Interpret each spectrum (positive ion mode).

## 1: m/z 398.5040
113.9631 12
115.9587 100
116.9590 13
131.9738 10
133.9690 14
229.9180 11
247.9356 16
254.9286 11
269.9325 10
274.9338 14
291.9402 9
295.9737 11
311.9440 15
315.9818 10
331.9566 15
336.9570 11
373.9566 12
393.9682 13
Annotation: Likely inorganic or metal-containing ion. Confidence 0.80. It comes off at 12.6 min.

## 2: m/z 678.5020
95.0851 10 C7H11+
123.1140 7
125.1354 12
207.2066 12
221.2255 7 C16H29+
229.1698 7
282.2827 21 C18H36NO+
299.2587 7 C18H35O3+
313.2737 12 C19H37O3+
328.1961 7
343.2201 7
344.8148 8
365.1323 8
535.4668 12
536.4662 8 C33H62NO4+
537.4851 100 C34H65O4+
538.4843 41 C33H64NO4+
539.4861 14
Annotation: Ion C36H73NO8P+, likely [M+H]+ of C36H72NO8P; structure open. Likely class: Glycerophospholipids. Confidence 0.77. It comes off at 14.5 min.

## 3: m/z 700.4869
95.0951 11
120.9644 72
145.9967 20 C2H6NNaO3P+
164.0078 100 C2H8NNaO4P+
195.0024 59 C3H9NaO6P+
255.0892 14
321.2436 12
481.8692 12
509.4527 15
537.4870 45
538.4940 17
559.4716 17 C34H64NaO4+
560.4676 29
561.4804 27
563.5018 60 C34H68NaO4+
657.4340 19
658.4553 26
700.4901 28 C36H72NNaO8P+ precursor
Annotation: Ion formula probably C36H72NNaO8P+. Likely class: Glycerophospholipids. Confidence 0.81. It comes off at 14.9 min.

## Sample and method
Instrument: maXis
Run type: blank
Dataset: Cave Bacteria Metabolic Profiling
MassIVE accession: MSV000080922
